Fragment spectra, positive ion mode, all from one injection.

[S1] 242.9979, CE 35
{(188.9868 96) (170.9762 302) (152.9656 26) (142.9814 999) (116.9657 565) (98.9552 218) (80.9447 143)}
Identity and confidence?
Reads as inorganic or metal-containing ion. Estimated probability 0.80. tR 92 s.

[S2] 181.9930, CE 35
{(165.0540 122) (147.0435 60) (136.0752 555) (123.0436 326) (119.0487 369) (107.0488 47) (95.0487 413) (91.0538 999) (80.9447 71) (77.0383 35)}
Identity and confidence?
Unassigned. The spectrum may be mixed. tR 101 s.

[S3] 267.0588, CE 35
{(267.0582 999)[C9H12N2NaO6+ precursor] (198.0727 55) (133.0855 62) (130.1315 57) (101.0201 48)[C2H6NaO3+] (95.0851 60)[C7H11+] (89.0594 178)[C4H9O2+] (73.0281 179)[C3H5O2+] (67.0540 70)[C5H7+] (45.0333 300)[C2H5O+]}
What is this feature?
Likely Pseudouridine, O=c1[nH]cc(C2OC(CO)C(O)C2O)c(=O)[nH]1 (C9H12N2O6, [M+Na]+). This ion alone may not settle the call. Estimated probability 0.81. tR 86 s.

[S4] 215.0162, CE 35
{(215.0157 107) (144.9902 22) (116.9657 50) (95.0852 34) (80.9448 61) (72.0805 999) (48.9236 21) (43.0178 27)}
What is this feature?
Tentative composition C6H8NaO7+. This ion alone may not settle the call. Some main peaks are unassigned, so the spectrum may be mixed. tR 97 s.

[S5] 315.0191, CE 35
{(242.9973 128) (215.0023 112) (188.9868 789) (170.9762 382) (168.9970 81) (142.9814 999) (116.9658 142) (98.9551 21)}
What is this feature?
Reads as inorganic or metal-containing ion. Estimated probability 0.80. tR 91 s.

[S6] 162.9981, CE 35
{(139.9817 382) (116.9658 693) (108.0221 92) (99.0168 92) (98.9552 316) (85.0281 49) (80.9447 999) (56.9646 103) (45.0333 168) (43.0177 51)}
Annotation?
Reads as inorganic or metal-containing ion. Estimated probability 0.80. tR 108 s.

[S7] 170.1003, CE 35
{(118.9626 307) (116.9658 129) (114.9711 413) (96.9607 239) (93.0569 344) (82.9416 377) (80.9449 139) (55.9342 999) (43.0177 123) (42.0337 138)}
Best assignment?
By mass alone: 42.0337 C2H4N+. tR 85 s.

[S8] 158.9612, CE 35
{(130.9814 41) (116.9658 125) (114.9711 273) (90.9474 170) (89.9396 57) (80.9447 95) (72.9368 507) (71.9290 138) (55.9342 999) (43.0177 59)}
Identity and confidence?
Reads as inorganic or metal-containing ion. Estimated probability 0.80. tR 88 s.

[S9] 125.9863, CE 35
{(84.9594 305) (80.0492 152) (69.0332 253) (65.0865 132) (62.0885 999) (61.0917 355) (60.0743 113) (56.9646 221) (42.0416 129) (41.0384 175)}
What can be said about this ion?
Not annotated. The spectrum may be mixed. tR 104 s.

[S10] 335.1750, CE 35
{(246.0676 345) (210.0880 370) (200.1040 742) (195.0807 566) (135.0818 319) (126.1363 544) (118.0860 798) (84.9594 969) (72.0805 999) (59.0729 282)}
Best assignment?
By mass alone: 118.0860 C5H12NO2+, 72.0805 C4H10N+. tR 83 s.

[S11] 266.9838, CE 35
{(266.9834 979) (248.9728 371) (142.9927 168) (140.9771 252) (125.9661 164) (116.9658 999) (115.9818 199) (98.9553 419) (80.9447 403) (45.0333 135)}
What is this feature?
Reads as inorganic or metal-containing ion. Estimated probability 0.80. tR 89 s.

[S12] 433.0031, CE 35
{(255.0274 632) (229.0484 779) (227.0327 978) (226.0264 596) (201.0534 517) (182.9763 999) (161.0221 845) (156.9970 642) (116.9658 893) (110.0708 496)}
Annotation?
By mass alone: 110.0708 C5H8N3+. Commonly read as 110.0708 (histidine immonium), though other structures fit. tR 98 s.

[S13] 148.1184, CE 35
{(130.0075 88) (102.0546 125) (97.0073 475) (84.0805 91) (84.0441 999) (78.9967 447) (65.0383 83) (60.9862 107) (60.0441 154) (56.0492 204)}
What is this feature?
Not annotated. tR 81 s.

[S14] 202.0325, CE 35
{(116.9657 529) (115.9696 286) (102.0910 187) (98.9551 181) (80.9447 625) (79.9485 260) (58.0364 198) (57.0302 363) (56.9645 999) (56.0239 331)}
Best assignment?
No annotation. tR 108 s.

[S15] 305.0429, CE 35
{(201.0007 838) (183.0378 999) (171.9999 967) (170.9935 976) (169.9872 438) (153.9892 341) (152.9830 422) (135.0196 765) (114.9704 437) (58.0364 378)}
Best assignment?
Unknown. tR 109 s.

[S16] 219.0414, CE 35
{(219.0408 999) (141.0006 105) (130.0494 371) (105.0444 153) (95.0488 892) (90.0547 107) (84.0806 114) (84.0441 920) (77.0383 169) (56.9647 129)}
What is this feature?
By mass alone: 130.0494 C5H8NO3+, 105.0444 C6H5N2+, 95.0488 C6H7O+, 90.0547 C3H8NO2+, 84.0806 C5H10N+, 84.0441 C4H6NO+, 77.0383 C6H5+. Commonly read as 84.0441 (glutamate or glutamine fragment), though other structures fit. tR 93 s.

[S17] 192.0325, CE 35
{(146.0266 325)[C5H8NO2S+ (CH2O2 lost)] (105.0001 151)[C3H5O2S+ (C3H5NO2 lost)] (100.0212 549)[C4H6NS+ (C2H4O4 lost)] (98.0961 216) (88.0390 426)[C3H6NO2+] (86.9896 152)[C3H3OS+] (59.0489 162)[C3H7O+] (58.9947 999)[C2H3S+] (56.0492 74)[C3H6N+] (42.0337 479)[C2H4N+]}
What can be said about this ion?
Tentatively 2-methyl-1,3-thiazolidine-2,4-dicarboxylic acid, CC1(C(=O)O)NC(C(=O)O)CS1 (C6H9NO4S, [M+H]+). Class: Carboxylic acids and derivatives. Estimated probability 0.56. tR 86 s.
Ranked candidates for C6H9NO4S [M+H]+: 2-methyl-1,3-thiazolidine-2,4-dicarboxylic acid, CC1(C(=O)O)NC(C(=O)O)CS1: 0.56; 2-(carboxymethyl)-1,3-thiazolidine-4-carboxylic acid, O=C(O)CC1NC(C(=O)O)CS1: 0.06; thiomorpholine-3,5-dicarboxylic acid, O=C(O)C1CSCC(C(=O)O)N1: 0.06; thiomorpholine-2,5-dicarboxylic acid, O=C(O)C1CSC(C(=O)O)CN1: 0.05; 2-methyl-1,3-thiazolidine-2,5-dicarboxylic acid, CC1(C(=O)O)NCC(C(=O)O)S1: 0.04; something else: 0.23

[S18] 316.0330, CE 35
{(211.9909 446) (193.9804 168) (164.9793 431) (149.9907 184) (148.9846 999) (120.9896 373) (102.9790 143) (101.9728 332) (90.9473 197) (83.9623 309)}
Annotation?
Reads as inorganic or metal-containing ion. Estimated probability 0.80. tR 108 s.

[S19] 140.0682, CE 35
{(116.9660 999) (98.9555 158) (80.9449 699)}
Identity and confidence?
The ion is C5H11NNaO2+. This ion alone may not settle the call. Some main peaks are unassigned, so the spectrum may be mixed. The spectrum may be mixed. tR 83 s.

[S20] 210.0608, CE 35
{(140.9861 212) (139.0021 386) (129.0178 999)[C5H5O4+ (CH7NO3 lost)] (116.9658 373) (114.9705 209) (111.0073 366)[C5H3O3+ (CH9NO4 lost)] (80.9447 241) (78.9494 178) (68.9968 692)[C3HO2+] (43.0177 384)[C2H3O+]}
Which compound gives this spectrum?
Likely Citric acid, O=C(O)CC(O)(CC(=O)O)C(=O)O (C6H8O7, [M+NH4]+). Class: Carboxylic acids and derivatives. Estimated probability 0.74. tR 95 s.
Ranked candidates for C6H8O7 [M+NH4]+: Citric acid, O=C(O)CC(O)(CC(=O)O)C(=O)O: 0.74; 2-(dioxiran-3-ylmethyl)-2-hydroxybutanedioic acid, O=C(O)CC(O)(CC1OO1)C(=O)O: 0.06; 2-[(3R)-3,5,5-trihydroxy-2-oxooxolan-3-yl]acetic acid, O=C(O)CC1(O)CC(O)(O)OC1=O: 0.06; something else: 0.14

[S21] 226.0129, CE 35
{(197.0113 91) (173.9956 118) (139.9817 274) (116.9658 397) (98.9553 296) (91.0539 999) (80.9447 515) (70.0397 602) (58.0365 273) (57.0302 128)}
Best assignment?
By mass alone: 70.0397 C2H4N3+. tR 111 s.

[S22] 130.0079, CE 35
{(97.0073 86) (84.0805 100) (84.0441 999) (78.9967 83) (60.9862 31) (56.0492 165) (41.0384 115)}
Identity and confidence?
No confident match or formula. The spectrum may be mixed. tR 104 s.

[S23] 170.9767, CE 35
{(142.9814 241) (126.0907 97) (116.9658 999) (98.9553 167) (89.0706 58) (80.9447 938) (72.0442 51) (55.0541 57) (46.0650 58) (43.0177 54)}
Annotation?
Reads as inorganic or metal-containing ion. A better scan would help confirm this. Estimated probability 0.78. tR 91 s.

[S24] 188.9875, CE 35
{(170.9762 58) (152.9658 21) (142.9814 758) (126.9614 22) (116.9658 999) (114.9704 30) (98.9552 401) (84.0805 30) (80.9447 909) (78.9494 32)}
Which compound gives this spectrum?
Reads as inorganic or metal-containing ion. Estimated probability 0.80. tR 94 s.

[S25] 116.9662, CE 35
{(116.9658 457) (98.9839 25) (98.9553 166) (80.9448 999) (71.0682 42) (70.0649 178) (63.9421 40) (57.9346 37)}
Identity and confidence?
Reads as inorganic or metal-containing ion. Estimated probability 0.80. tR 86 s.

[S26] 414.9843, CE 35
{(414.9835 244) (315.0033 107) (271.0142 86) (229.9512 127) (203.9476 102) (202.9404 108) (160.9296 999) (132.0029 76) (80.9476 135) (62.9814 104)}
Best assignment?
Reads as inorganic or metal-containing ion. Estimated probability 0.80. tR 79 s.

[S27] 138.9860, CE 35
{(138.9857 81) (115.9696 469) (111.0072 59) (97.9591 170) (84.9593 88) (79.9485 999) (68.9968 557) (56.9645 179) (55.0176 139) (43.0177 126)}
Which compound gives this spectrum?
Reads as inorganic or metal-containing ion. Estimated probability 0.80. tR 96 s.

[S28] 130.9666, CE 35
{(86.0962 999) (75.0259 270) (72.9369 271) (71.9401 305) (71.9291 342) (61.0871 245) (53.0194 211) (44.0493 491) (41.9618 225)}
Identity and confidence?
No annotation. tR 112 s.

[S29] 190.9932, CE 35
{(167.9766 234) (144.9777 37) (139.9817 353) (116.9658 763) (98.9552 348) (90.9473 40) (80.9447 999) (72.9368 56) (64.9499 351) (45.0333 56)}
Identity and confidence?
Reads as inorganic or metal-containing ion. Estimated probability 0.80. tR 103 s.

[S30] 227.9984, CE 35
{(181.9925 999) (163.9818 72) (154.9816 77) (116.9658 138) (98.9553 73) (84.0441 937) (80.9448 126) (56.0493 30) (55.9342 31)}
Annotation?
Neutral losses: CH2O2 to 181.9925. tR 100 s.

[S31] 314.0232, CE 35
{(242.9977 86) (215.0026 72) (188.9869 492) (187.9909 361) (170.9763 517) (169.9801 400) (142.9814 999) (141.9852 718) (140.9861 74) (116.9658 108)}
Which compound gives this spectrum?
Reads as inorganic or metal-containing ion. Estimated probability 0.80. tR 92 s.

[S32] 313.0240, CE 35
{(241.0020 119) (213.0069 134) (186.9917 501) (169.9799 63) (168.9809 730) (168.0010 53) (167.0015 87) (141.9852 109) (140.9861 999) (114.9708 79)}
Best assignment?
Reads as metal adduct ion. Estimated probability 0.54. tR 92 s.

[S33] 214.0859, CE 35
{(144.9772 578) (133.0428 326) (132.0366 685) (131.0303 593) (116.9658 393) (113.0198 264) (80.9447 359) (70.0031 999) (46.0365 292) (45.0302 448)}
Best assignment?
Unknown. tR 94 s.

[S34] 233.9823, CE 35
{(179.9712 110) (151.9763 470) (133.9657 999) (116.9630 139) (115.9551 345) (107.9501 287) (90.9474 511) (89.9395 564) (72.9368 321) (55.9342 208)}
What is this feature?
Reads as inorganic or metal-containing ion. Estimated probability 0.80. tR 92 s.

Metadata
Organism or sample type: Homo sapiens
MS platform: Thermo Orbitrap Fusion Lumos Tribrid
Treatment: CD19 CAR T cell therapy
Clinical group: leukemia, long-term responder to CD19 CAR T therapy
Time: day 28 after CAR T infusion
Method: reversed-phase positive
Material: bone marrow serum
Sample: outcome: Long-term responders
Dataset: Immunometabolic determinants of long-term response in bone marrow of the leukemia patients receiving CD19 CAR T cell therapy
